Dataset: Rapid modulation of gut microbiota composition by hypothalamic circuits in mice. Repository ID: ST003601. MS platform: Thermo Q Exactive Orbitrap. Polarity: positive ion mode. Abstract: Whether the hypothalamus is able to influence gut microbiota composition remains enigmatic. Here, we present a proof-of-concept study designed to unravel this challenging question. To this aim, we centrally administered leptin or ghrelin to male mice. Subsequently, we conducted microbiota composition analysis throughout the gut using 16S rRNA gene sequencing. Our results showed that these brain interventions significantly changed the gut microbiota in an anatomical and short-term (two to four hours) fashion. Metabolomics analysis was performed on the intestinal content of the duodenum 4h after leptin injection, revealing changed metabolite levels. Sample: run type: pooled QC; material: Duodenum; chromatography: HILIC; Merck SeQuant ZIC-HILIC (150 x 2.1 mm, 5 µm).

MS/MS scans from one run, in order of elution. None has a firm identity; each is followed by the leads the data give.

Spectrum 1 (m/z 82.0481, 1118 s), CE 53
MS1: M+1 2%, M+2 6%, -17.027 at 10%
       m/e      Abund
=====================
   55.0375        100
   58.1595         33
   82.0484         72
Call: Ion formula C4H5N2+; adduct and structure open. What was isolated is the M+1 isotope of that ion.

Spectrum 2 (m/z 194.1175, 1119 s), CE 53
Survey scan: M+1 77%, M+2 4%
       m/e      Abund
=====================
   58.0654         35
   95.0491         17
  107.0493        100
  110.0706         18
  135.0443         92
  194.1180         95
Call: Mass differences fit C3H9N to 135.0443. By mass alone: 107.0493 C7H7O+, 95.0491 C6H7O+, 58.0654 C3H8N+. Formula: undetermined. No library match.

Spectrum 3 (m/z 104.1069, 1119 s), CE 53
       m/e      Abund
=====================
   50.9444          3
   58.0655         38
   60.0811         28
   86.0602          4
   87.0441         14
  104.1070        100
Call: Tentatively Choline, C[N+](C)(C)CCO or a related isomer (C5H14NO, [M]+). Class: Organonitrogen compounds. The spectrum may be mixed.
Chance of each structure for C5H14NO [M]+: Choline, C[N+](C)(C)CCO 44%; none of these 56%
Peaks: 58.0655: C3H8N+ (loss of C2H6O); 60.0811: C3H10N+ (loss of C2H4O); 104.1070: precursor

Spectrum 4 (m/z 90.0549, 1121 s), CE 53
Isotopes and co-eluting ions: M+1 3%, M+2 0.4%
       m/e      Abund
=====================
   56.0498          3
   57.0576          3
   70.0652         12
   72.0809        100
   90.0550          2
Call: Tentative composition C3H8NO2+. Much of the strong signal is not assigned to this ion.

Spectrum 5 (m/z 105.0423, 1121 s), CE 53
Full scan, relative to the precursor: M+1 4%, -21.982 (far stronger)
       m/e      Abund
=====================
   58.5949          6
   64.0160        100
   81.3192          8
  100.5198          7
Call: Ion formula C4H6N2Na+; adduct and structure open. This ion alone may not settle the call.
Peaks: 64.0160: C2H3NNa+ (loss of C2H3N)

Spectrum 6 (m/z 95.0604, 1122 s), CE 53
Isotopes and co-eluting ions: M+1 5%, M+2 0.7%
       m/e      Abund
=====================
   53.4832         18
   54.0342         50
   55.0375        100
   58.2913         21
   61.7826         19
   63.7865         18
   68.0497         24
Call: Ion formula C5H7N2+; adduct and structure open. Much of the strong signal is not assigned to this ion.

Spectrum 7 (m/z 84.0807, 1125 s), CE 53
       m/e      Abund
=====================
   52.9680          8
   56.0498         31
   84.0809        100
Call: Ion formula C5H10N+; adduct and structure open. This scan alone may not settle the call. The spectrum may be mixed.
Peaks: 56.0498: C3H6N+ (loss of C2H4); 84.0809: precursor

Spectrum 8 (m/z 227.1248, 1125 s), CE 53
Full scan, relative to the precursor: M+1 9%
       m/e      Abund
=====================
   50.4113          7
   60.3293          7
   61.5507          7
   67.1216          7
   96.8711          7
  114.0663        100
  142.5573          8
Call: Ion formula C8H15N6O2+; adduct and structure open. This scan alone may not settle the call.
Peaks: 114.0663: C4H8N3O+ (loss of C4H7N3O)

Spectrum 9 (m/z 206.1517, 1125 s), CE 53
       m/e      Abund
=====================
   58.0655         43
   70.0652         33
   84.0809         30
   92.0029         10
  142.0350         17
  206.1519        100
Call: By mass alone: 84.0809 C5H10N+, 70.0652 C4H8N+, 58.0655 C3H8N+. Commonly read as 84.0809 (lysine or pipecolate immonium), 70.0652 (proline immonium), though other structures fit. Formula: undetermined. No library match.

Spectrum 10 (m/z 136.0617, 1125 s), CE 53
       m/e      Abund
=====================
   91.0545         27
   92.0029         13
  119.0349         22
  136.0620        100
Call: Tentative composition C5H6N5+. The spectrum may be mixed.

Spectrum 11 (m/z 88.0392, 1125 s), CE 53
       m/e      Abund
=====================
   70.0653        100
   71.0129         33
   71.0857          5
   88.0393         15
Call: Ion formula C3H6NO2+; adduct and structure open. The spectrum may be mixed.

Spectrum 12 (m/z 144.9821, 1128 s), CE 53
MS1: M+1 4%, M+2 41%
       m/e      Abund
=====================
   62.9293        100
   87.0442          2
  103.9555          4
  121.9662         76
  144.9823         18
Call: Reads as inorganic or metal-containing ion.

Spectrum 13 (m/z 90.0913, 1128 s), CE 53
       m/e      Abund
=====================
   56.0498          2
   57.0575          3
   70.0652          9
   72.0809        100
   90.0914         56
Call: Likely Dimethylethanolamine, CN(C)CCO (C4H11NO, [M+H]+). The spectrum may be mixed.
Chance of each structure for C4H11NO [M+H]+: Dimethylethanolamine, CN(C)CCO 77%; none of these 23%
Peaks: 72.0809: C4H10N+ (loss of H2O); 90.0914: precursor

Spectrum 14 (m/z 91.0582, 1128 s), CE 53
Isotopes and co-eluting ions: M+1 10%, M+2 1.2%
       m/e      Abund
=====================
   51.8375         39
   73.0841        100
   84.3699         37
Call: Tentative composition C3H8NO2+. What was isolated is the M+1 isotope of that ion.

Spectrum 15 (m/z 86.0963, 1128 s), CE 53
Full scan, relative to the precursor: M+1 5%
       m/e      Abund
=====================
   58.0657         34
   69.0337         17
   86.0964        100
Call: Ion formula C5H12N+; adduct and structure open. This scan alone may not settle the call.
Chance of each structure for C5H11N [M+H]+: 2-ethyl-3-methylaziridine, CCC1NC1C 6%; 2-ethyl-2-methylaziridine, CCC1(C)CN1 5%; 1-propan-2-ylaziridine, CC(C)N1CC1 4%; none of these 85%
Peaks: 58.0657: C3H8N+ (loss of C2H4); 86.0964: precursor

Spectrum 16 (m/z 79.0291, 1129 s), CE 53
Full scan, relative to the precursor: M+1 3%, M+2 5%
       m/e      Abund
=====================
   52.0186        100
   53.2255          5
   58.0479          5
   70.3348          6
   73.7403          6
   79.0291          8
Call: Ion C4H3N2+, likely [M+H]+ of C4H2N2; structure open.
Peaks: 52.0186: C3H2N+ (loss of HCN); 79.0291: precursor

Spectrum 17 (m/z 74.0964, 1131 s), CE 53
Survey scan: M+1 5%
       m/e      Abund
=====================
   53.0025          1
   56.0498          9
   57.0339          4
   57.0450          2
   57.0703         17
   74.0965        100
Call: Ion formula C4H12N+; adduct and structure open.
Peaks: 57.0703: C4H9+ (loss of NH3); 74.0965: precursor

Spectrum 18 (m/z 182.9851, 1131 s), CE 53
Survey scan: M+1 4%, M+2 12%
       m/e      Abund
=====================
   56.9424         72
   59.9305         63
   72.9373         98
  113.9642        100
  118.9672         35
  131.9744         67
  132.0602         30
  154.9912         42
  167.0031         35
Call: Reads as inorganic or metal-containing ion.

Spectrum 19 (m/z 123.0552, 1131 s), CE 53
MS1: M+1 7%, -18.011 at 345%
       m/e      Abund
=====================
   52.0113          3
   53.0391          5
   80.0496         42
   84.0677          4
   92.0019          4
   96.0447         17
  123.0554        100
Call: Likely Nicotinamide, NC(=O)c1cccnc1 (C6H6N2O, [M+H]+).
Chance of each structure for C6H6N2O [M+H]+: Nicotinamide, NC(=O)c1cccnc1 88%; Isonicotinamide, NC(=O)c1ccncc1 4%; none of these 8%
Peaks: 53.0391: C4H5+ (loss of C2H2N2O); 80.0496: C5H6N+ (loss of HNCO); 96.0447: C5H6NO+ (loss of HCN); 123.0554: precursor

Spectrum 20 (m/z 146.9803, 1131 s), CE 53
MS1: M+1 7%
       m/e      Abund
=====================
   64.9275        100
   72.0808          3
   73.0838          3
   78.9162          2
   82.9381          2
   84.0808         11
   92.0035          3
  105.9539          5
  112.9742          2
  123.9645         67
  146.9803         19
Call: Reads as inorganic or metal-containing ion.

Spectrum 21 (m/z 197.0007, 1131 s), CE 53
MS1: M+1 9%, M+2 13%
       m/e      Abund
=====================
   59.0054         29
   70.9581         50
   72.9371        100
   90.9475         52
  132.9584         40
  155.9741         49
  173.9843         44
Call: Reads as inorganic or metal-containing ion.

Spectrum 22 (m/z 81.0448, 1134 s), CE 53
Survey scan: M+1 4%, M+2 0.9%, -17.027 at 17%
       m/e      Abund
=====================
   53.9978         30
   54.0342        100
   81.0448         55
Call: Ion C4H5N2+, likely [M+H]+ of C4H4N2; structure open.
Chance of each structure for C4H4N2 [M+H]+: Pyrimidine, c1cncnc1 29%; Pyridazine, c1ccnnc1 7%; Pyrazine, c1cnccn1 7%; none of these 57%
Peaks: 54.0342: C3H4N+ (loss of HCN); 81.0448: precursor

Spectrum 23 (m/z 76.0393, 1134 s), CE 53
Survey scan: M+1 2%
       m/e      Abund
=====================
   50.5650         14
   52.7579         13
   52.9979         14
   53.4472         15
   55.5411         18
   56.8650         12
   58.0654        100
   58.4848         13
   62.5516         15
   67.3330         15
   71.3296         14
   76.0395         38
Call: Ion formula C2H6NO2+; adduct and structure open. This scan alone may not settle the call. Much of the strong signal is not assigned to this ion.

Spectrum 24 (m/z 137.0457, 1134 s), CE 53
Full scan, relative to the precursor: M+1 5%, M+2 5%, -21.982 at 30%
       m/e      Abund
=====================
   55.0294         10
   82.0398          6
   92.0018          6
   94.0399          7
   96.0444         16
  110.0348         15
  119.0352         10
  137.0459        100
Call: Likely Hypoxanthine, Oc1ncnc2nc[nH]c12 (C5H4N4O, [M+H]+).
Chance of each structure for C5H4N4O [M+H]+: Hypoxanthine, Oc1ncnc2nc[nH]c12 79%; Allopurinol, Oc1ncnc2n[nH]cc12 5%; none of these 16%
Peaks: 55.0294: C2H3N2+ (loss of C3H2N2O); 82.0398: C3H4N3+ (loss of C2HNO); 94.0399: C4H4N3+ (loss of HNCO); 110.0348: C4H4N3O+ (loss of HCN); 119.0352: C5H3N4+ (loss of H2O); 137.0459: precursor

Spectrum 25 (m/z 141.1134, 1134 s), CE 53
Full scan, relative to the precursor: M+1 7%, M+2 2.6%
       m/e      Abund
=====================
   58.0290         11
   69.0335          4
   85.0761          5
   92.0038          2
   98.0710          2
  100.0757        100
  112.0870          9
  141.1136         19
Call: Ion formula C6H13N4+; adduct and structure open.
